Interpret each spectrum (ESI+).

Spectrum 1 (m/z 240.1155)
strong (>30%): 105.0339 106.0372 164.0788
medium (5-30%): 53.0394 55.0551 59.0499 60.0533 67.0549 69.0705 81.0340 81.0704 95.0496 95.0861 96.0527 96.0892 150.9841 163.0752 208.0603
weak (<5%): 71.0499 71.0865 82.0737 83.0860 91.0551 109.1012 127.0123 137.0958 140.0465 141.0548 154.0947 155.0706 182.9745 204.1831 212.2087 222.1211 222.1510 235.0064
Ion formula probably C13H19ClNO+. This scan alone may not settle the call. RT 391 s.

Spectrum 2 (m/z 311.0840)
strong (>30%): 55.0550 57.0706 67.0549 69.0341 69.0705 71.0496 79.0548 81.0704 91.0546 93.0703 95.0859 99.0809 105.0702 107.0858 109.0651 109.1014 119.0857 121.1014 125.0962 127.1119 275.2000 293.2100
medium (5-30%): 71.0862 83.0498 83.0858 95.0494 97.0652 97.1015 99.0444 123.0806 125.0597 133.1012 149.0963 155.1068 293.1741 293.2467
Fragments with one fitting formula: 107.0858 C8H11+, 95.0859 C7H11+, 93.0703 C7H9+, 81.0704 C6H9+, 67.0549 C5H7+. No confident formula. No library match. RT 392 s.

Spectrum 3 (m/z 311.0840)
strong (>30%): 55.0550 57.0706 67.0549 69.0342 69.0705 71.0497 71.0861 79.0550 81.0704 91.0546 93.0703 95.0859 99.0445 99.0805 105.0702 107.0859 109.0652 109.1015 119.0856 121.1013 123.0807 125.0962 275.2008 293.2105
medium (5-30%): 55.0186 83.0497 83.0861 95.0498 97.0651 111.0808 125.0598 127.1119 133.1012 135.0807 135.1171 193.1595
Fragments with one fitting formula: 107.0859 C8H11+, 95.0859 C7H11+, 93.0703 C7H9+, 81.0704 C6H9+, 67.0549 C5H7+. No confident formula. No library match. RT 391 s.

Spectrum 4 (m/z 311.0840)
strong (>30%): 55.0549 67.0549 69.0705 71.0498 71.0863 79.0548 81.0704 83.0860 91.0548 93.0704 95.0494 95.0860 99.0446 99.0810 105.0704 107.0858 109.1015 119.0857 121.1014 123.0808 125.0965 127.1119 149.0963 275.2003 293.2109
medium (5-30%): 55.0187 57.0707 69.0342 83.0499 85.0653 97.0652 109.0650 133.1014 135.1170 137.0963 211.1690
Fragments with one fitting formula: 107.0858 C8H11+, 95.0860 C7H11+, 93.0704 C7H9+, 81.0704 C6H9+, 67.0549 C5H7+. No confident formula. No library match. RT 393 s.

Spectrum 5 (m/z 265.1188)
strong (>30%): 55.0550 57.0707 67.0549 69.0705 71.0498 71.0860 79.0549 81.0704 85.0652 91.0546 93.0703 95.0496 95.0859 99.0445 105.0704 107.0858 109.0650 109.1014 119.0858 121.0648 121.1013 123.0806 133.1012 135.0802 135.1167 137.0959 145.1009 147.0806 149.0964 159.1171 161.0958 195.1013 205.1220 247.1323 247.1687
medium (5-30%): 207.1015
The ion is C13H17N2O4+. This scan alone may not settle the call. RT 391 s.

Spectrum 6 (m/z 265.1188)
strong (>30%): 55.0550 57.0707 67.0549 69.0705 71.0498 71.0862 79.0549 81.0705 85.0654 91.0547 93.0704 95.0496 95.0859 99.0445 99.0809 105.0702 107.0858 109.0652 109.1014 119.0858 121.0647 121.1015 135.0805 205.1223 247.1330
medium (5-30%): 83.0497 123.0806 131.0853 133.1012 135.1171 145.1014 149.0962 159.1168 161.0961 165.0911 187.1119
The ion is C13H17N2O4+. This scan alone may not settle the call. RT 393 s.

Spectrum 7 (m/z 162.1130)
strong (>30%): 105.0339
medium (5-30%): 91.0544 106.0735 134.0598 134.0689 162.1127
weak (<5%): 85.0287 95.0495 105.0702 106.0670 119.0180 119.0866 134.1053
The ion is C7H16NO3+. This scan alone may not settle the call. Some main peaks are unassigned, so the spectrum may be mixed. RT 391 s.

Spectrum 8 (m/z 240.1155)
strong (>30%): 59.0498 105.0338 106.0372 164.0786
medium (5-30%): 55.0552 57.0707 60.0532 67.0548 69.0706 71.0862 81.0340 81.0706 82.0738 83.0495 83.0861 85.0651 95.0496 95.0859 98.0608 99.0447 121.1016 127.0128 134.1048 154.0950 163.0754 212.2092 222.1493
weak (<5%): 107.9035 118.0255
Ion formula probably C13H19ClNO+. This scan alone may not settle the call. RT 392 s.

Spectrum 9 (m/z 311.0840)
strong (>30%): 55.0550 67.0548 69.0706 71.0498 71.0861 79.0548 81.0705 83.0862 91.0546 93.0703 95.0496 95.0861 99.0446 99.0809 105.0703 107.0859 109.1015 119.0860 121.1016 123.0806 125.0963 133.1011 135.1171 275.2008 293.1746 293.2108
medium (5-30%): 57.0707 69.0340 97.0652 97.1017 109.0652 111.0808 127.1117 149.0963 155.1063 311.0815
Fragments with one fitting formula: 107.0859 C8H11+, 95.0861 C7H11+, 93.0703 C7H9+, 81.0705 C6H9+, 55.0550 C4H7+. No confident formula. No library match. RT 395 s.

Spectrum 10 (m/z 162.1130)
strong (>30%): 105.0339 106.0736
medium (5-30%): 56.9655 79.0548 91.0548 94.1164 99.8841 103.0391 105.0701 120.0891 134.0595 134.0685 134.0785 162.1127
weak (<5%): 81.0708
Fragment formulas: 103.0391 C4H7O3+, 91.0548 C7H7+, 79.0548 C6H7+. Ion formula probably C7H16NO3+. Some main peaks are unassigned, so the spectrum may be mixed. RT 392 s.

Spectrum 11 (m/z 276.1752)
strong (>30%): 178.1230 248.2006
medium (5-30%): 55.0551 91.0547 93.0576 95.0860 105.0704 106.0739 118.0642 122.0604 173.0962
Ion formula probably C20H22N+. This scan alone may not settle the call. RT 394 s.

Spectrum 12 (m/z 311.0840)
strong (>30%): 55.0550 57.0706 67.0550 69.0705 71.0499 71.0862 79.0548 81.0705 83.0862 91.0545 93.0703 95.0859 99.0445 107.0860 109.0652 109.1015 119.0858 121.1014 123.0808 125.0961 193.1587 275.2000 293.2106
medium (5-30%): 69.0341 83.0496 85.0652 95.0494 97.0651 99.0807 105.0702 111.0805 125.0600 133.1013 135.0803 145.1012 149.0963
Fragments with one fitting formula: 107.0860 C8H11+, 95.0859 C7H11+, 93.0703 C7H9+, 81.0705 C6H9+, 67.0550 C5H7+. No confident formula. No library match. RT 393 s.

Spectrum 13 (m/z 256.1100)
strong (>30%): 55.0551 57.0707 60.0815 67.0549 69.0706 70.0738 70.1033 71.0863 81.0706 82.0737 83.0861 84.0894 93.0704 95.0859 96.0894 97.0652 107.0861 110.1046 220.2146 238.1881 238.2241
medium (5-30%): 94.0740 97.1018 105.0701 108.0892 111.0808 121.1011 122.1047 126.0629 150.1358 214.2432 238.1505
Peaks explained: 81.0706 C6H9+, 69.0706 C5H9+, 57.0707 C4H9+. Ion formula probably C13H19ClNO2+. RT 391 s.

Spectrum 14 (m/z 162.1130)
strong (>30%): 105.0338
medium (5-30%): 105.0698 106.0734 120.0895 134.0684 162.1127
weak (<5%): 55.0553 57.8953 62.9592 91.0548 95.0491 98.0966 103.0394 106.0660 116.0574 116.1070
Fragments: 98.0966 C6H12N+, 91.0548 C7H7+. Ion formula probably C7H16NO3+. Some main peaks are unassigned, so the spectrum may be mixed. RT 391 s.

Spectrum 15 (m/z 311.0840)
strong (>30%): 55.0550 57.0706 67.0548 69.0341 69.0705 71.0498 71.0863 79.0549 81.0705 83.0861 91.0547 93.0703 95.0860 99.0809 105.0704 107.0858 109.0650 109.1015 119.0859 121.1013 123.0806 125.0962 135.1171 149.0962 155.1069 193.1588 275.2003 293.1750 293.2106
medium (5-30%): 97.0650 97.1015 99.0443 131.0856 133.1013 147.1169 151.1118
Fragments with one fitting formula: 107.0858 C8H11+, 95.0860 C7H11+, 93.0703 C7H9+, 81.0705 C6H9+, 55.0550 C4H7+. No confident formula. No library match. RT 394 s.

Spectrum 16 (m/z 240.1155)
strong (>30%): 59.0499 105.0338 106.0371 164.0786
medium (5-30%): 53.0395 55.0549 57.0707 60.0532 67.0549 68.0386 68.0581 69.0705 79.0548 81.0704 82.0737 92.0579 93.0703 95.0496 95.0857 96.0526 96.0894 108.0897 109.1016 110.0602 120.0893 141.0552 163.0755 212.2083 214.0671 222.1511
C13H19ClNO+; most likely C13H18ClNO as [M+H]+. No structure assigned. This scan alone may not settle the call. RT 393 s.

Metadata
Source given for the study: chemicals
Acquired on: Q Exactive Plus
This injection: time: 10080 min; dose: 0.1 uM; setting: Metal surface; material: phenylacetyl L-glutamine
Title: Swabbing Project Massive Documents data
